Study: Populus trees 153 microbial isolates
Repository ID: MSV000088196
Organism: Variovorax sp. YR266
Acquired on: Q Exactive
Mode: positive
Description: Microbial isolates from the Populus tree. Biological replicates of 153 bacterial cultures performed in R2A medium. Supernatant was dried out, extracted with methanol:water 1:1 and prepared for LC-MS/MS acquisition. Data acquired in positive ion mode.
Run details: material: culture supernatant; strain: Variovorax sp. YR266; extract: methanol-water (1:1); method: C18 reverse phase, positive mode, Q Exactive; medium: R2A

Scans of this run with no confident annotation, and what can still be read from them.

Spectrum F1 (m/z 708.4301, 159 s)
big peaks: 397.245	213.124 [C10H17N2O3+]	496.313 [C24H42N5O6+]	478.303	298.176 [C14H24N3O4+]	296.197 [C15H26N3O3+]	197.129 [C10H17N2O2+]	468.319
mid-size peaks: 369.250	395.266	379.234	398.248	169.134 [C9H17N2O+]	497.317	280.166 [C14H22N3O3+]	312.192 [C15H26N3O4+]	199.144 [C10H19N2O2+]	479.306	199.108 [C9H15N2O3+]	116.071 [C5H10NO2+]
small peaks: 367.271 [C19H35N4O3+]	214.127	300.192 [C14H26N3O4+]	469.322	451.291	353.218	352.223	297.201	201.123	171.113	299.180	450.307	171.149	424.293	396.269	282.182
Result: Likely CC(C)C(NC(=O)C(NC(=O)C1CCCN1C(=O)C(N)C(C)O)C(C)C)C(=O)NC(C(=O)N1CCCC1C(=O)N1CCCC1C(=O)O)C(C)C or a close isomer (C34H57N7O9, [M+H]+). Likely class: Polypeptides.
Candidates for C34H57N7O9 [M+H]+, with the chance of each: CC(C)C(NC(=O)C(NC(=O)C1CCCN1C(=O)C(N)C(C)O)C(C)C)C(=O)NC(C(=O)N1CCCC1C(=O)N1CCCC1C(=O)O)C(C)C, p=80% | none of these, p=20%

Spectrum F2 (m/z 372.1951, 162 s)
big peaks: 241.155 [C12H21N2O3+ (loss of C5H9NOS)]	185.111 [C9H17N2S+ (loss of C8H13NO4)]	151.123 [C9H15N2+]	310.213 [C16H28N3O3+ (loss of CH2OS)]	275.143 [C12H23N2O3S+ (loss of C5H7NO)]	116.053 [C5H10NS+]	241.101 [C11H17N2O2S+ (loss of C6H13NO2)]
mid-size peaks: 213.106 [C10H17N2OS+ (loss of C7H13NO3)]	201.139 [C13H17N2+ (loss of C4H13NO4S)]	372.196 [C17H30N3O4S+ precursor]	201.124 [C9H17N2O3+ (loss of C8H13NOS)]	257.129 [C15H17N2O2+ (loss of C2H13NO2S)]	229.134 [C14H17N2O+ (loss of C3H13NO3S)]	120.081 [C8H10N+]	129.103 [C6H13N2O+]	242.159	104.053 [C4H10NS+]	162.092 [C10H12NO+]	292.203 [C16H26N3O2+ (loss of CH4O2S)]	137.071 [C7H9N2O+]
small peaks: 110.071 [C5H8N3+]	231.171 [C11H23N2O3+ (loss of C6H7NOS)]	128.071 [C6H10NO2+]	179.118 [C10H15N2O+ (loss of C7H15NO3S)]	211.144 [C11H19N2O2+ (loss of C6H11NO2S)]	132.081	116.071	311.217	227.139	136.076	197.129	263.139	213.124	199.108	130.087	152.126
Result: Ion formula probably C17H30N3O4S+. A better scan would help confirm this.

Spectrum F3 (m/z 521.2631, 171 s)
big peaks: 227.103 [C10H15N2O4+]	358.198 [C16H28N3O6+ (loss of C9H9NO2)]	261.087 [C13H13N2O4+]	477.283	233.129 [C13H17N2O2+]	129.102 [C6H13N2O+]	102.055 [C4H8NO2+]	521.267	136.076 [C8H10NO+]	243.134 [C11H19N2O4+]	261.124 [C14H17N2O3+]	199.108 [C9H15N2O3+]	390.166 [C19H24N3O6+ (loss of C6H13NO2)]	120.081 [C8H10N+]	129.066 [C5H9N2O2+]
mid-size peaks: 159.092 [C10H11N2+]	364.198 [C16H30NO8+ (loss of C9H7N3)]	240.098 [C10H14N3O4+]	132.102 [C6H14NO2+]	197.129 [C10H17N2O2+]	201.087 [C8H13N2O4+]	478.287	359.201	216.114 [C12H14N3O+]	244.108 [C13H14N3O2+]	187.108 [C8H15N2O3+]	183.124 [C8H15N4O+]	279.134 [C14H19N2O4+]	110.071 [C5H8N3+]	213.124 [C10H17N2O3+]	132.081 [C9H10N+]	141.102 [C7H13N2O+]	340.188 [C16H26N3O5+ (loss of C9H11NO3)]	261.145 [C11H21N2O5+]	201.123 [C9H17N2O3+]	187.087 [C11H11N2O+]
Result: C25H37N4O8+; most likely C25H36N4O8 as [M+H]+. No structure assigned.

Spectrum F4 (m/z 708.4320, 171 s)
big peaks: 213.124 [C10H17N2O3+]	397.245 [C19H33N4O5+]	496.314 [C24H42N5O6+]	296.197 [C15H26N3O3+]	298.176 [C14H24N3O4+]	478.303	197.129 [C10H17N2O2+]	468.319
mid-size peaks: 395.266 [C20H35N4O4+]	169.134 [C9H17N2O+]	369.250	379.234	398.248	280.166 [C14H22N3O3+]	116.071 [C5H10NO2+]	497.317	312.192 [C15H26N3O4+]	479.307	199.108 [C9H15N2O3+]	129.102 [C6H13N2O+]	367.271	171.077 [C7H11N2O3+]	451.291	199.144 [C10H19N2O2+]	300.192 [C14H26N3O4+]	352.224
small peaks: 120.081 [C8H10N+]	214.127	110.071 [C5H8N3+]	469.322	353.219	320.127	171.113	201.124	396.269	452.289
Result: Likely CC(C)C(NC(=O)C(NC(=O)C1CCCN1C(=O)C(N)C(C)O)C(C)C)C(=O)NC(C(=O)N1CCCC1C(=O)N1CCCC1C(=O)O)C(C)C or a close isomer (C34H57N7O9, [M+H]+). Likely class: Polypeptides.
Candidates for C34H57N7O9 [M+H]+, with the chance of each: CC(C)C(NC(=O)C(NC(=O)C1CCCN1C(=O)C(N)C(C)O)C(C)C)C(=O)NC(C(=O)N1CCCC1C(=O)N1CCCC1C(=O)O)C(C)C, p=80% | none of these, p=20%

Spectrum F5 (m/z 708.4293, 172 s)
big peaks: 213.124 [C10H17N2O3+]	397.245 [C19H33N4O5+]	496.314 [C24H42N5O6+]	478.303	298.177	296.197 [C15H26N3O3+]	197.129 [C10H17N2O2+]	468.319
mid-size peaks: 369.250	395.266 [C20H35N4O4+]	169.134 [C9H17N2O+]	379.235 [C19H31N4O4+]	280.166 [C14H22N3O3+]	398.249	116.071 [C5H10NO2+]	497.316	129.102 [C6H13N2O+]	312.193	300.192	479.306	469.322	214.127	171.077 [C7H11N2O3+]	199.144 [C10H19N2O2+]	199.108 [C9H15N2O3+]	451.290	171.113 [C8H15N2O2+]	201.124 [C9H17N2O3+]	367.271
small peaks: 120.081 [C8H10N+]	352.224	110.071 [C5H8N3+]	213.087 [C9H13N2O4+]	136.076	353.219	282.182
Result: Likely CC(C)C(NC(=O)C(NC(=O)C1CCCN1C(=O)C(N)C(C)O)C(C)C)C(=O)NC(C(=O)N1CCCC1C(=O)N1CCCC1C(=O)O)C(C)C or a close isomer (C34H57N7O9, [M+H]+).
Candidates for C34H57N7O9 [M+H]+, with the chance of each: CC(C)C(NC(=O)C(NC(=O)C1CCCN1C(=O)C(N)C(C)O)C(C)C)C(=O)NC(C(=O)N1CCCC1C(=O)N1CCCC1C(=O)O)C(C)C, p=80% | none of these, p=20%

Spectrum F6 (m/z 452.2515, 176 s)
big peaks: 249.171 [C13H21N4O+]	234.124 [C12H16N3O2+]	295.177 [C14H23N4O3+ (loss of C7H11NO3)]	277.166 [C14H21N4O2+ (loss of C7H13NO4)]	120.081 [C8H10N+]
mid-size peaks: 110.071 [C5H8N3+]	129.102 [C6H13N2O+]	408.261 [C20H34N5O4+ (loss of CO2)]	156.077 [C6H10N3O2+]	116.071 [C5H10NO2+]	250.175	136.076 [C8H10NO+]	347.209 [C18H27N4O3+ (loss of C3H7NO3)]	136.087 [C7H10N3+]	279.062 [C12H11N2O6+ (loss of C9H23N3)]	269.161 [C12H21N4O3+ (loss of C9H13NO3)]	112.112 [C7H14N+]	201.123 [C9H17N2O3+]	213.124 [C10H17N2O3+]	235.127	229.155 [C11H21N2O3+]	164.082 [C8H10N3O+]	166.087 [C9H12NO2+]
small peaks: 296.180	147.113	132.102	270.127	130.087	251.151	130.050	102.055	175.119	187.108	409.262	183.150	226.156
Result: Ion formula probably C21H34N5O6+.

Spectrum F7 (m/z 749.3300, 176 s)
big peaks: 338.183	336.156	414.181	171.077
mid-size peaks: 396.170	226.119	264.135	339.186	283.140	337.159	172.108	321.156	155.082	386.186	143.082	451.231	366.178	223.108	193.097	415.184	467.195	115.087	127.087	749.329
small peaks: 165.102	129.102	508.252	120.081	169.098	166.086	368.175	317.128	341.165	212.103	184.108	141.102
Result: Fragments with one fitting formula: 172.108 C7H14N3O2+, 171.077 C7H11N2O3+, 155.082 C7H11N2O2+, 143.082 C6H11N2O2+, 127.087 C6H11N2O+, 115.087 C5H11N2O+. Formula candidates: C41H45N6O8+ (score 0.10, explains 100%). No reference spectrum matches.

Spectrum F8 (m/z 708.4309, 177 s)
big peaks: 397.245	213.124 [C10H17N2O3+]	496.314 [C24H42N5O6+]	298.176 [C14H24N3O4+]	478.303	296.197 [C15H26N3O3+]	197.129 [C10H17N2O2+]	468.319
mid-size peaks: 369.250	395.266 [C20H35N4O4+]	169.134 [C9H17N2O+]	379.234	398.248	280.166 [C14H22N3O3+]	497.317	171.077 [C7H11N2O3+]	116.071 [C5H10NO2+]	199.144 [C10H19N2O2+]	312.192 [C15H26N3O4+]	300.192	451.291
small peaks: 129.102 [C6H13N2O+]	171.113 [C8H15N2O2+]	284.161 [C13H22N3O4+]	199.108 [C9H15N2O3+]	479.305	469.321	353.219	201.124 [C9H17N2O3+]	352.224	120.081	214.127	367.271	136.076	430.231	155.082
Result: Likely CC(C)C(NC(=O)C(NC(=O)C1CCCN1C(=O)C(N)C(C)O)C(C)C)C(=O)NC(C(=O)N1CCCC1C(=O)N1CCCC1C(=O)O)C(C)C or a close isomer (C34H57N7O9, [M+H]+).
Candidates for C34H57N7O9 [M+H]+, with the chance of each: CC(C)C(NC(=O)C(NC(=O)C1CCCN1C(=O)C(N)C(C)O)C(C)C)C(=O)NC(C(=O)N1CCCC1C(=O)N1CCCC1C(=O)O)C(C)C, p=80% | none of these, p=20%

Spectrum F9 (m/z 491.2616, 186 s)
big peaks: 447.272 [C22H35N6O4+ (loss of CO2)]	175.119 [C6H15N4O2+]	245.165 [C15H21N2O+]
mid-size peaks: 158.093 [C6H12N3O2+]	317.161 [C16H21N4O3+ (loss of C7H14N2O3)]	448.275	491.261 [C23H35N6O6+ precursor]	120.081 [C8H10N+]	201.124 [C9H17N2O3+]	273.160 [C16H21N2O2+]	189.102 [C11H13N2O+]	217.170 [C14H21N2+]	116.071 [C5H10NO2+]	400.235 [C21H30N5O3+ (loss of C2H5NO3)]	132.081 [C9H10N+]
small peaks: 136.076 [C8H10NO+]	112.087 [C5H10N3+]	430.246	263.140	233.165	229.155	129.102	261.124	110.071	305.161	127.087	166.087	322.187	229.119	115.087	261.160
Result: C23H35N6O6+; most likely C23H34N6O6 as [M+H]+. No structure assigned.

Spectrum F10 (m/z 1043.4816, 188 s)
big peaks: 533.236	511.251	398.168	284.139 [C16H18N3O2+]
mid-size peaks: 256.145 [C15H18N3O+]	396.224	428.194	283.140 [C12H19N4O4+]	341.161 [C18H21N4O3+]	534.239	646.320 [C29H48N3O13+]	483.257	515.225	494.224	284.124 [C12H18N3O5+]	436.184	381.141 [C16H21N4O7+]	368.230	512.255	213.087 [C9H13N2O4+]	466.230	266.114 [C12H16N3O4+]	399.170
small peaks: 228.135 [C10H18N3O3+]	125.071 [C6H9N2O+]	410.183 [C21H24N5O4+]	169.097	497.215	380.157	159.092	591.276	418.172	493.240	608.304	353.146	343.162
Result: C50H71N6O18+; most likely C25H35N3O9 as [2M+H]+. No structure assigned. Another ion of the same compound would help confirm this.

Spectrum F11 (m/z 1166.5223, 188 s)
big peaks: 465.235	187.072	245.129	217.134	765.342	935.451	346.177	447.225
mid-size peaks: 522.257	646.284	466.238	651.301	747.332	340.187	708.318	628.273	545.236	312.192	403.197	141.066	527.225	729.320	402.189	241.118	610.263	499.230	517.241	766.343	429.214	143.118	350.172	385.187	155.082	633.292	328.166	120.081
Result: Fragments with one fitting formula: 155.082 C7H11N2O2+, 143.118 C7H15N2O+, 141.066 C6H9N2O2+, 120.081 C8H10N+. No formula scored well. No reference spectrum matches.

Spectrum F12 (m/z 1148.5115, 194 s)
big peaks: 187.072 [C7H11N2O4+]	447.224	346.177	245.129 [C14H17N2O2+]	217.134 [C13H17N2O+]	429.214	646.284	628.274	747.331	403.199
mid-size peaks: 340.187	545.236	917.436	385.188	527.226	312.192 [C15H26N3O4+]	302.150 [C16H20N3O3+]	633.290	328.165 [C18H22N3O3+]	610.263	368.161	690.311	249.124 [C13H17N2O3+]	402.188	454.233	504.243	640.293	241.119 [C11H17N2O4+]	514.231	448.226	517.238	729.319	499.230	469.208	589.262	155.082 [C7H11N2O2+]
Result: Ion formula probably C50H74N11O20+. Another ion of the same compound would help confirm this.

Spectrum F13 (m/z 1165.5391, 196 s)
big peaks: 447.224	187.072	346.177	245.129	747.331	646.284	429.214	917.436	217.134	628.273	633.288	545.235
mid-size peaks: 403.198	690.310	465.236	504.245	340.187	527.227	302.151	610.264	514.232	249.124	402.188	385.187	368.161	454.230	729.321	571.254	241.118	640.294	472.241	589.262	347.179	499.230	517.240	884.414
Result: No formula scored well. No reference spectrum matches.

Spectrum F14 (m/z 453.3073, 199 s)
big peaks: 223.144 [C12H19N2O2+]	195.149 [C11H19N2O+]	167.155 [C10H19N2+]
mid-size peaks: 336.229 [C18H30N3O3+ (loss of C5H11NO2)]	224.148
small peaks: 239.176	211.181	453.308 [C23H41N4O5+ precursor]	196.153
Result: C23H41N4O5+; most likely C23H40N4O5 as [M+H]+. No structure assigned.

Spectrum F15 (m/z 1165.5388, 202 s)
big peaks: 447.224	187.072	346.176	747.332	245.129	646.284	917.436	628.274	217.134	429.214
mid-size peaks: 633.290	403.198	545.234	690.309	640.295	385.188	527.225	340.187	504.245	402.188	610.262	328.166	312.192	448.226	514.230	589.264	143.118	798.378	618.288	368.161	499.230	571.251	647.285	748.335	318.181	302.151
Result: Fragments with one fitting formula: 143.118 C7H15N2O+. No formula scored well. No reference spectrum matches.
